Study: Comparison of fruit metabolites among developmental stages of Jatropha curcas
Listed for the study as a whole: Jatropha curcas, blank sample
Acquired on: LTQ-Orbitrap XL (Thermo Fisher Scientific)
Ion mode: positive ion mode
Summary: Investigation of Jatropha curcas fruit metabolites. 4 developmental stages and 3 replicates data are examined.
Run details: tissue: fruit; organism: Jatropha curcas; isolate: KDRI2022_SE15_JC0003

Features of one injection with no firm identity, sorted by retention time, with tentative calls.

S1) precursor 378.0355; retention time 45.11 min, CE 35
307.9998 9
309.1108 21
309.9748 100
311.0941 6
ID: Likely inorganic or metal-containing ion. This scan alone may not settle the call. Confidence 0.78.

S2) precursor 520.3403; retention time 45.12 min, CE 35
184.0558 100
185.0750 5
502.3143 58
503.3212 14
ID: Tentative composition C26H51NO7P+. This scan alone may not settle the call. Some main peaks are unassigned, so the spectrum may be mixed.

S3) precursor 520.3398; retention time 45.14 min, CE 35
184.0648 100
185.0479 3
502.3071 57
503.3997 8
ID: The ion is C26H51NO7P+. Class: Glycerophospholipids. This scan alone may not settle the call. Confidence 0.97.

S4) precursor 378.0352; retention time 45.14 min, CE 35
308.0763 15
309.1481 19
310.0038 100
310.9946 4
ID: Likely inorganic or metal-containing ion. This scan alone may not settle the call. Confidence 0.78.

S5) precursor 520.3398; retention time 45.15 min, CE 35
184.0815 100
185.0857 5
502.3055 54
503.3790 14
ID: The ion is C26H51NO7P+. This scan alone may not settle the call.

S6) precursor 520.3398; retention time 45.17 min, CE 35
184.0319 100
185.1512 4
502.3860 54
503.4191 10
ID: Tentative composition C26H51NO7P+. Confidence 0.66.

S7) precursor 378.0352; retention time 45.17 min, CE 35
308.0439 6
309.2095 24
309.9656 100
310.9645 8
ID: Likely inorganic or metal-containing ion. This scan alone may not settle the call. Confidence 0.78.

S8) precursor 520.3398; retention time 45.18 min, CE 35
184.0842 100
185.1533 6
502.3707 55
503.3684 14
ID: The ion is C26H51NO7P+. This scan alone may not settle the call. Confidence 0.97.
Peaks: 185.1533 C11H21O2+

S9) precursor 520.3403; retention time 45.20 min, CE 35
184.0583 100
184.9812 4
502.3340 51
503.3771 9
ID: Tentative composition C26H51NO7P+. This scan alone may not settle the call.

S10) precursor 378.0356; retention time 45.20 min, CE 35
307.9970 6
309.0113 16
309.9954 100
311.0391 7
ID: Likely inorganic or metal-containing ion. This scan alone may not settle the call. Confidence 0.78.

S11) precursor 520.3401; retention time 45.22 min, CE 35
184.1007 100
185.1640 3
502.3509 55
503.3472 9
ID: The ion is C26H51NO7P+. This scan alone may not settle the call. Confidence 0.96.

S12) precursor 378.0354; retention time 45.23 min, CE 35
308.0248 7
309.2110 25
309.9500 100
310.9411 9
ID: Likely inorganic or metal-containing ion. Confidence 0.80.

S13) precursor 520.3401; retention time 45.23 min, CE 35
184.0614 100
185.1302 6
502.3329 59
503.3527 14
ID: A weak lead: LPC 18:2, C26H50NO7P, [M+H]+. This scan alone may not settle the call. Confidence 0.66.
Peaks: 502.3329 C26H49NO6P+ (loss of H2O); 184.0614 C8H10NO4+

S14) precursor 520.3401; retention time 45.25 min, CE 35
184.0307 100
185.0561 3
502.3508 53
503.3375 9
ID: A weak lead: LPC 18:2, C26H50NO7P, [M+H]+. This scan alone may not settle the call. Confidence 0.67.

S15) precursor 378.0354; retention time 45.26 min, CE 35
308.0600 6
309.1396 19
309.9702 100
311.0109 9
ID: Likely inorganic or metal-containing ion. This scan alone may not settle the call. Confidence 0.78.

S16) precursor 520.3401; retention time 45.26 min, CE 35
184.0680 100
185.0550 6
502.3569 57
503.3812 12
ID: The ion is C26H51NO7P+. This scan alone may not settle the call. Some main peaks are unassigned, so the spectrum may be mixed.

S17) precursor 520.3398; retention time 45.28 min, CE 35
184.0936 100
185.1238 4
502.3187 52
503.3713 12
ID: The ion is C26H51NO7P+. This scan alone may not settle the call.

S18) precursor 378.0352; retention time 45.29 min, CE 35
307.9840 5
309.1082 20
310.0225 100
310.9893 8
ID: Likely inorganic or metal-containing ion. This scan alone may not settle the call. Confidence 0.78.

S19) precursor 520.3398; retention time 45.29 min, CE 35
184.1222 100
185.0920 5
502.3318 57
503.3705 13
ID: The ion is C26H51NO7P+. This scan alone may not settle the call. Some main peaks are unassigned, so the spectrum may be mixed.

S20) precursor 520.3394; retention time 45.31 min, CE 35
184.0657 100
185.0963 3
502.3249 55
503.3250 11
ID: A weak lead: LPC 18:2, C26H50NO7P, [M+H]+. This scan alone may not settle the call. Confidence 0.67.
Peaks: 502.3249 C26H49NO6P+ (loss of H2O)

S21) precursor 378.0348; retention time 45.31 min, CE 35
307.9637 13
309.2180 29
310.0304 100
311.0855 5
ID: Likely inorganic or metal-containing ion. This scan alone may not settle the call. Confidence 0.78.

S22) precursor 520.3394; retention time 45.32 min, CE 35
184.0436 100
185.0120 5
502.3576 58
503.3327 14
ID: A weak lead: LPC 18:2, C26H50NO7P, [M+H]+. This scan alone may not settle the call. Confidence 0.67.

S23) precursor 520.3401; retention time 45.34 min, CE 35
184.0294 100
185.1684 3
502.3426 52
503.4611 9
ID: A weak lead: LPC 18:2, C26H50NO7P, [M+H]+. This scan alone may not settle the call. Confidence 0.67.

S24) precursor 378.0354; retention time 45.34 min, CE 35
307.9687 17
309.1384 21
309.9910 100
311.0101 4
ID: Likely inorganic or metal-containing ion. This scan alone may not settle the call. Confidence 0.78.

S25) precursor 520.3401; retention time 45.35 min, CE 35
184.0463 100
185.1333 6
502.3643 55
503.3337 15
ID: Tentative composition C26H51NO7P+. This scan alone may not settle the call.

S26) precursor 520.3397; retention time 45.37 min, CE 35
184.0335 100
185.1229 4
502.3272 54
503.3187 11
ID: Tentative composition C26H51NO7P+. This scan alone may not settle the call. Some main peaks are unassigned, so the spectrum may be mixed.

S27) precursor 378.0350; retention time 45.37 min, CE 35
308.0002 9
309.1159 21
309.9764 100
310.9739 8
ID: Likely inorganic or metal-containing ion. Confidence 0.65.

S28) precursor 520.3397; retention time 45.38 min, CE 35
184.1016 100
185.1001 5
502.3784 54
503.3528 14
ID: Tentative composition C26H51NO7P+. Confidence 0.59.

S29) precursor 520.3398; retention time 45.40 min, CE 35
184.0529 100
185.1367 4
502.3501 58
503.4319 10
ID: A weak lead: LPC 18:2, C26H50NO7P, [M+H]+. This scan alone may not settle the call. Confidence 0.67.
